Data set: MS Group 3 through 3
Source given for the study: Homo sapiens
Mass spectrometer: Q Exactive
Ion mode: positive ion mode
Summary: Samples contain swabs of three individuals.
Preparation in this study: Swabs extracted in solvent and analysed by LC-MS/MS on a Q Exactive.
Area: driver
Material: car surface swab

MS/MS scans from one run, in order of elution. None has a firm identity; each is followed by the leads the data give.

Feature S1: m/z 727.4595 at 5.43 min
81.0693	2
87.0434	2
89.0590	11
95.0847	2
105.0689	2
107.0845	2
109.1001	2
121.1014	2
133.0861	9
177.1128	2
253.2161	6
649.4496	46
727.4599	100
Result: Best ion formula, uncertain: C37H68NaO12+. Another ion of the same compound would help confirm this.

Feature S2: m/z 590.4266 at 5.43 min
85.1017	19	C6H13+
87.0446	9	C4H7O2+
89.0602	100
121.0650	12	C8H9O+
133.0860	63
147.0804	5	C10H11O+
165.0910	9	C10H13O2+
177.1122	20
221.1381	4
247.2055	12	C17H27O+
257.2473	5	C16H33O2+
291.2316	15	C19H31O2+
327.2010	7	C14H31O8+
495.3890	30	C26H55O8+ (loss of C5H5NO)
512.4155	10
573.3998	7	C31H57O9+ (loss of NH3)
Result: [M+NH4]+ of C31H56O9; a weak lead is CCCCCCCCCc1ccc(OCCOCCOCCOCCOCCOCCOCCOCCO)cc1 or something close to it. Likely class: Phenol ethers. Confidence 0.51.
Chance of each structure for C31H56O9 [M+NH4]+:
CCCCCCCCCc1ccc(OCCOCCOCCOCCOCCOCCOCCOCCO)cc1, p=34%
CCCCCCCCCc1ccccc1OCCOCCOCCOCCOCCOCCOCCOCCO, p=7%
CCCCCCC(C)(C)c1ccc(OCCOCCOCCOCCOCCOCCOCCOCCO)cc1, p=4%
something else, p=55%

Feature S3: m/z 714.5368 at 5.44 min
81.0705	13	C6H9+
87.0446	4	C4H7O2+
89.0602	13	C4H9O2+
97.0653	7	C6H9O+
99.0809	39	C6H11O+
101.0965	11	C6H13O+
115.0757	33	C6H11O2+
117.0913	17	C6H13O2+
133.0860	9	C6H13O3+
157.1224	100	C9H17O2+
158.1257	10
175.1329	7	C9H19O3+
215.1641	11	C12H23O3+
447.3470	4
Result: Best ion formula, uncertain: C36H76NO12+. Confidence 0.69.
Chance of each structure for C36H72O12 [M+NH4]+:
C=CCOCC(C)OCC(C)OCC(C)OCC(C)OCC(C)OCC(C)OCC(C)OCC(C)OCC(C)OCC(C)OCC(C)O (in silico), p=17%
something else, p=83%

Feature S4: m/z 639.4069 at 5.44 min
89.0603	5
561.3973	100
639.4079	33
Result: The ion is C33H60NaO10+. A better scan would help confirm this.

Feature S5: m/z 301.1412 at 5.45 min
76.0400	44	C2H6NO2+
81.0705	30	C6H9+
83.0861	17	C6H11+
85.1019	14	C6H13+
90.0555	43	C3H8NO2+
93.0704	11	C7H9+
95.0861	35	C7H11+
97.1017	17	C7H13+
102.0564	10
107.0859	9	C8H11+
109.1016	29	C8H13+
121.1015	13	C9H13+
123.1169	15	C9H15+
133.1013	10	C10H13+
135.1171	14	C10H15+
226.2202	20
240.2320	11
301.1414	100	C13H21N2O6+ precursor
Result: Best ion formula, uncertain: C13H21N2O6+. The call may need more than this one scan. Confidence 0.58.

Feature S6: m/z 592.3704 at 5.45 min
85.1017	16	C6H13+
87.0446	5	C4H7O2+
89.0603	100	C4H9O2+
90.0635	5
117.0913	6	C6H13O2+
133.0860	59	C6H13O3+
134.0894	5
177.1121	20	C8H17O4+
221.1383	4	C10H21O5+
257.2473	10	C16H33O2+
301.2735	7	C18H37O3+
327.2012	11	C14H31O8+
495.3890	44	C26H55O8+ (loss of H3NO3S)
496.3925	16
512.4158	15
513.4185	6
Result: [M+NH4]+ of C26H54O11S; a weak lead is CCCCCCCCCCCCOCCOCCOCCOCCOCCOCCOCCOS(=O)(=O)O or something close to it. Confidence 0.57.
Chance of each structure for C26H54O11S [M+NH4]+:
CCCCCCCCCCCCOCCOCCOCCOCCOCCOCCOCCOS(=O)(=O)O, p=57%
something else, p=43%

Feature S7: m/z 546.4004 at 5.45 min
85.1018	20	C6H13+
87.0446	7	C4H7O2+
89.0603	100
121.0650	19	C8H9O+
133.0860	64
147.0804	5	C10H11O+
165.0910	14	C10H13O2+
177.1122	21
209.1172	7	C12H17O3+
247.2056	13	C17H27O+
257.2472	5	C16H33O2+
283.1749	8	C12H27O7+
291.2316	17	C19H31O2+
403.2323	11	C20H35O8+
451.3628	37	C24H51O7+ (loss of C5H5NO)
468.3896	5
529.3737	10	C29H53O8+ (loss of NH3)
530.3771	5
Result: [M+NH4]+ of C29H52O8; a weak lead is CCCCCCCCCc1ccc(OCCOCCOCCOCCOCCOCCOCCO)cc1 or something close to it. Confidence 0.52.
Chance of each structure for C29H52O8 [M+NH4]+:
CCCCCCCCCc1ccc(OCCOCCOCCOCCOCCOCCOCCO)cc1, p=22%
CCCCCCC(C)(C)c1ccc(OCCOCCOCCOCCOCCOCCOCCO)cc1, p=18%
something else, p=60%

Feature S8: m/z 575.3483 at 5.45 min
85.1018	18	C6H13+
87.0446	4	C4H7O2+
89.0603	100	C4H9O2+
90.0635	4
97.1017	4	C7H13+
117.0913	5	C6H13O2+
133.0861	54	C6H13O3+
134.0892	4
177.1122	17	C8H17O4+
257.2472	6	C16H33O2+
327.2012	6	C14H31O8+
495.3888	5	C26H55O8+ (loss of SO3)
Result: [M+H]+ of C26H54O11S; a weak lead is CCCCCCCCCCCCOCCOCCOCCOCCOCCOCCOCCOS(=O)(=O)O or something close to it. Likely class: Organic sulfuric acids and derivatives. Confidence 0.60.
Chance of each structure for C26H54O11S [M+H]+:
CCCCCCCCCCCCOCCOCCOCCOCCOCCOCCOCCOS(=O)(=O)O, p=60%
something else, p=40%

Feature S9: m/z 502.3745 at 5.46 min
85.1017	22	C6H13+
87.0446	7	C4H7O2+
89.0602	100
93.0704	5	C7H9+
121.0650	41	C8H9O+
133.0860	71
147.0804	9	C10H11O+
165.0910	34	C10H13O2+
177.1122	19
209.1171	12	C12H17O3+
247.2055	18	C17H27O+
291.2314	26
292.2350	7
359.2061	39	C18H31O7+
360.2095	9
407.3362	22	C22H47O6+ (loss of C5H5NO)
485.3472	20	C27H49O7+ (loss of NH3)
486.3504	7
Result: [M+NH4]+ of C27H48O7; a weak lead is CCCCCCCCCc1ccc(OCCOCCOCCOCCOCCOCCO)cc1 or something close to it. Confidence 0.51.
Chance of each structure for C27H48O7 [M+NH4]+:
CCCCCCC(C)(C)c1ccc(OCCOCCOCCOCCOCCOCCO)cc1, p=21%
CCCCCCCCCc1ccc(OCCOCCOCCOCCOCCOCCO)cc1, p=14%
something else, p=65%

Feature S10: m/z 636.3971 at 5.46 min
85.1017	17	C6H13+
87.0446	5	C4H7O2+
89.0602	100	C4H9O2+
90.0635	5
97.1016	4	C7H13+
117.0912	7	C6H13O2+
133.0860	58	C6H13O3+
134.0893	5
177.1121	21	C8H17O4+
221.1382	4	C10H21O5+
257.2473	11	C16H33O2+
301.2735	6	C18H37O3+
371.2274	8	C16H35O9+
539.4151	34	C28H59O9+ (loss of H3NO3S)
540.4185	12
556.4417	18
557.4450	7
Result: [M+NH4]+ of C28H58O12S; probably CCCCCCCCCCCCOCCOCCOCCOCCOCCOCCOCCOCCOS(=O)(=O)O or a near isomer. Likely class: Organic sulfuric acids and derivatives. Confidence 0.71.
Chance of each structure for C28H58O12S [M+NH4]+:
CCCCCCCCCCCCOCCOCCOCCOCCOCCOCCOCCOCCOS(=O)(=O)O, p=71%
something else, p=29%

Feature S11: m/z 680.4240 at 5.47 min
85.1017	18	C6H13+
87.0446	7	C4H7O2+
89.0602	100	C4H9O2+
90.0635	5
97.1017	4	C7H13+
117.0913	8	C6H13O2+
133.0860	59	C6H13O3+
134.0893	4
177.1121	20	C8H17O4+
221.1381	4	C10H21O5+
257.2472	9	C16H33O2+
301.2735	6	C18H37O3+
415.2535	5	C18H39O10+
583.4414	23	C30H63O10+ (loss of H3NO3S)
584.4454	10
600.4679	20
601.4709	8
Result: [M+NH4]+ of C30H62O13S; a weak lead is CCCCCCCCCCCCOCCOCCOCCOCCOCCOCCOCCOCCOCCOS(=O)(=O)O or something close to it. Confidence 0.53.
Chance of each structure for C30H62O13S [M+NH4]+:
CCCCCCCCCCCCOCCOCCOCCOCCOCCOCCOCCOCCOCCOS(=O)(=O)O, p=53%
something else, p=47%

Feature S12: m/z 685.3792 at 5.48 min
89.0602	16	C4H9O2+
133.0860	10	C6H13O3+
561.3970	8	C28H58NaO9+
605.4235	100	C30H62NaO10+ (loss of SO3)
606.4267	40
607.4293	6
Result: Likely formula C30H62O13S ([M+Na]+, ion C30H62NaO13S+). Confidence 0.79.
Chance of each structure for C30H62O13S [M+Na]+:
CCCCCCCCCCCCOCCOCCOCCOCCOCCOCCOCCOCCOCCOS(=O)(=O)O, p=48%
something else, p=52%

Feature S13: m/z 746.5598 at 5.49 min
85.1017	25	C6H13+
87.0446	13	C4H7O2+
89.0602	100	C4H9O2+
90.0634	4
117.0912	12	C6H13O2+
131.0704	4	C6H11O3+
133.0860	66	C6H13O3+
134.0893	4
177.1121	22	C8H17O4+
221.1382	4	C10H21O5+
649.4493	48
650.4526	22
746.5637	4	C37H80NO13+ precursor
Result: [M+NH4]+ of C37H76O13; a weak lead is CCCCCCCCCCCCCOCCOCCOCCOCCOCCOCCOCCOCCOCCOCCOCCOCCO or something close to it. Confidence 0.50.
Chance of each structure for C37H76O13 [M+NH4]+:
CCCCCCCCCCCCCOCCOCCOCCOCCOCCOCCOCCOCCOCCOCCOCCOCCO, p=37%
CC(C)CCCCCCCCCCOCCOCCOCCOCCOCCOCCOCCOCCOCCOCCOCCOCCO, p=4%
something else, p=59%

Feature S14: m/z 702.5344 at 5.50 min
85.1017	26	C6H13+
87.0446	11	C4H7O2+
89.0602	100	C4H9O2+
90.0635	4
99.1172	5	C7H15+
111.1171	4	C8H15+
117.0912	11	C6H13O2+
133.0860	68	C6H13O3+
134.0893	5
177.1121	23	C8H17O4+
221.1381	5	C10H21O5+
605.4232	26
606.4268	11
685.5101	4	C35H73O12+ (loss of NH3)
702.5371	4	C35H76NO12+ precursor
Result: [M+NH4]+ of C35H72O12; a weak lead is CCCCCCCCCCCCCOCCOCCOCCOCCOCCOCCOCCOCCOCCOCCOCCO or something close to it. Likely class: Organooxygen compounds. Confidence 0.51.
Chance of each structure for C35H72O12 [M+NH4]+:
CCCCCCCCCCCCCOCCOCCOCCOCCOCCOCCOCCOCCOCCOCCOCCO, p=32%
CC(C)CCCCCCCCCCOCCOCCOCCOCCOCCOCCOCCOCCOCCOCCOCCO, p=4%
something else, p=64%

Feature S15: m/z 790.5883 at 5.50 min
85.1017	23	C6H13+
87.0446	14	C4H7O2+
89.0602	100	C4H9O2+
90.0635	4
99.1172	4	C7H15+
117.0913	12	C6H13O2+
131.0705	5	C6H11O3+
133.0860	66	C6H13O3+
134.0894	4
177.1121	22	C8H17O4+
221.1381	5	C10H21O5+
693.4753	26
694.4789	13
790.5914	5	C39H84NO14+ precursor
Result: [M+NH4]+ of C39H80O14; a weak lead is CCCCCCCCCCCCCOCCOCCOCCOCCOCCOCCOCCOCCOCCOCCOCCOCCOCCO or something close to it. Likely class: Organooxygen compounds. Confidence 0.52.
Chance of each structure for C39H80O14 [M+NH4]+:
CCCCCCCCCCCCCOCCOCCOCCOCCOCCOCCOCCOCCOCCOCCOCCOCCOCCO, p=34%
CC(C)CCCCCCCCCCOCCOCCOCCOCCOCCOCCOCCOCCOCCOCCOCCOCCOCCO, p=5%
something else, p=61%

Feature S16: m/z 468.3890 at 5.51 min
85.1017	16	C6H13+
89.0602	100
90.0635	4
133.0860	54
177.1121	18
180.9894	4
257.2472	5	C16H33O2+
283.1748	16	C12H27O7+
451.3633	13	C24H51O7+ (loss of NH3)
452.3665	5
Result: Likely formula C24H50O7 ([M+NH4]+, ion C24H54NO7+). Confidence 0.81.
Chance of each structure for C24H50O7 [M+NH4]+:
Hexaethylene glycol monododecyl ether, CCCCCCCCCCCCOCCOCCOCCOCCOCCOCCO, p=38%
CCCCCCCCCCC(C)OCCOCCOCCOCCOCCOCCO (in silico), p=5%
something else, p=57%

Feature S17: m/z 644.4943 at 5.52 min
85.1017	16	C6H13+
87.0446	8	C4H7O2+
89.0602	100	C4H9O2+
90.0635	5
97.1017	5	C7H13+
117.0913	8	C6H13O2+
133.0860	56	C6H13O3+
134.0894	5
177.1121	19	C8H17O4+
221.1380	4	C10H21O5+
257.2472	6	C16H33O2+
301.2734	4	C18H37O3+
627.4673	5	C32H67O11+ (loss of NH3)
Result: [M+NH4]+ of C32H66O11; a weak lead is CCCCCCCCCCCCOCCOCCOCCOCCOCCOCCOCCOCCOCCOCCO or something close to it. Confidence 0.66.
Chance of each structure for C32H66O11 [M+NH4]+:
CCCCCCCCCCCCOCCOCCOCCOCCOCCOCCOCCOCCOCCOCCO, p=66%
CC(C)CC(C)CC(CC(C)C)OCCOCCOCCOCCOCCOCCOCCOCCOCCOCCO, p=3%
something else, p=31%

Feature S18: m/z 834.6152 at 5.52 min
85.1017	20	C6H13+
87.0446	17	C4H7O2+
89.0602	100	C4H9O2+
90.0635	5
117.0913	12	C6H13O2+
131.0704	5	C6H11O3+
133.0860	61	C6H13O3+
134.0893	4
177.1121	20	C8H17O4+
183.2107	4	C13H27+
221.1381	4	C10H21O5+
737.5018	6
Result: [M+NH4]+ of C41H84O15; a weak lead is CCCCCCCCCCCCCOCCOCCOCCOCCOCCOCCOCCOCCOCCOCCOCCOCCOCCOCCO or something close to it. Confidence 0.51.
Chance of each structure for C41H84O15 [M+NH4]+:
CCCCCCCCCCCCCOCCOCCOCCOCCOCCOCCOCCOCCOCCOCCOCCOCCOCCOCCO, p=37%
CC(C)CCCCCCCCCCOCCOCCOCCOCCOCCOCCOCCOCCOCCOCCOCCOCCOCCOCCO, p=5%
something else, p=58%

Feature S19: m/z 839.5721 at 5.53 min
81.0713	1
87.0446	1	C4H7O2+
89.0602	2	C4H9O2+
95.0869	1
107.0871	1
117.0926	1
133.0861	1	C6H13O3+
839.5701	100	C41H84NaO15+ precursor
Result: Likely formula C41H84O15 ([M+Na]+, ion C41H84NaO15+). Another ion of the same compound would help confirm this. Confidence 0.79.

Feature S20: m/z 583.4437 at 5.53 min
85.1017	19	C6H13+
87.0446	9	C4H7O2+
89.0603	100	C4H9O2+
90.0635	5
91.0547	5	C7H7+
95.0860	4	C7H11+
97.1016	4	C7H13+
103.0394	9	C4H7O3+
117.0913	8	C6H13O2+
133.0860	50	C6H13O3+
177.1122	16	C8H17O4+
Result: [M+H]+ of C30H62O10; probably Polidocanol, CCCCCCCCCCCCOCCOCCOCCOCCOCCOCCOCCOCCOCCO or a near isomer. Confidence 0.81.
Chance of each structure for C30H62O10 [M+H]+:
Polidocanol, CCCCCCCCCCCCOCCOCCOCCOCCOCCOCCOCCOCCOCCO, p=81%
something else, p=19%

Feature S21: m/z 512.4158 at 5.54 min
85.1018	17	C6H13+
89.0603	100	C4H9O2+
90.0635	4
117.0913	6	C6H13O2+
133.0860	57	C6H13O3+
134.0894	5
177.1121	18	C8H17O4+
257.2473	6	C16H33O2+
301.2735	5
327.2010	10	C14H31O8+
495.3893	13	C26H55O8+ (loss of NH3)
496.3929	5
Result: [M+NH4]+ of C26H54O8; probably Dodecylheptaglycol, CCCCCCCCCCCCOCCOCCOCCOCCOCCOCCOCCO or a near isomer. Confidence 0.70.
Chance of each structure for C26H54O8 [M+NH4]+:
Dodecylheptaglycol, CCCCCCCCCCCCOCCOCCOCCOCCOCCOCCOCCO, p=70%
something else, p=30%

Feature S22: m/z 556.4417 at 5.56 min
85.1017	18	C6H13+
87.0445	6	C4H7O2+
89.0602	100	C4H9O2+
90.0636	6
97.1016	4	C7H13+
117.0912	7	C6H13O2+
133.0860	54	C6H13O3+
134.0893	5
177.1121	19	C8H17O4+
257.2471	7	C16H33O2+
301.2734	4	C18H37O3+
371.2270	6	C16H35O9+
539.4152	9	C28H59O9+ (loss of NH3)
Result: [M+NH4]+ of C28H58O9; a weak lead is Octaethylene glycol monododecyl ether, CCCCCCCCCCCCOCCOCCOCCOCCOCCOCCOCCOCCO or something close to it. Confidence 0.58.
Chance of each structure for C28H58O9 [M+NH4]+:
Octaethylene glycol monododecyl ether, CCCCCCCCCCCCOCCOCCOCCOCCOCCOCCOCCOCCO, p=58%
something else, p=42%

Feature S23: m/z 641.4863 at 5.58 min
85.1018	19	C6H13+
87.0446	9	C4H7O2+
89.0603	100	C4H9O2+
90.0636	5
117.0913	8	C6H13O2+
133.0860	59	C6H13O3+
177.1122	16	C8H17O4+
255.2318	4	C16H31O2+
561.3979	4	C30H57O9+ (loss of C3H12O2)
Result: Best ion formula, uncertain: C33H69O11+. A better scan would help confirm this. Confidence 0.73.
Chance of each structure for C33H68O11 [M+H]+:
C13-Alcohol-10-ethoxylate, CCCCCCCCCCCCCOCCOCCOCCOCCOCCOCCOCCOCCOCCOCCO, p=10%
something else, p=90%

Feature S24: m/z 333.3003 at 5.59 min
85.1017	19	C6H13+
89.0602	100
90.0635	5
91.0547	8	C7H7+
107.0707	5	C4H11O3+
133.0860	18
151.0965	36	C6H15O4+
Result: [M+H]+ of C19H40O4; a weak lead is 2-[2-(2-tridecoxyethoxy)ethoxy]ethanol, CCCCCCCCCCCCCOCCOCCOCCO or something close to it. Confidence 0.62.
Chance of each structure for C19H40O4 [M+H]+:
2-[2-(2-tridecoxyethoxy)ethoxy]ethanol, CCCCCCCCCCCCCOCCOCCOCCO, p=62%
2-[2-[2-(11-methyldodecoxy)ethoxy]ethoxy]ethanol, CC(C)CCCCCCCCCCOCCOCCOCCO, p=4%
something else, p=34%

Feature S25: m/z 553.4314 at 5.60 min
85.1018	20	C6H13+
87.0446	5	C4H7O2+
89.0603	100	C4H9O2+
90.0635	5
117.0913	6	C6H13O2+
133.0860	59	C6H13O3+
177.1121	16	C8H17O4+
255.2317	6	C16H31O2+
327.2014	4	C14H31O8+
Result: Likely formula C29H60O9 ([M+H]+, ion C29H61O9+). Confidence 0.88.
Chance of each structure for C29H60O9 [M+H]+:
CCCCCCCCCCCCCOCCOCCOCCOCCOCCOCCOCCOCCO, p=28%
something else, p=72%
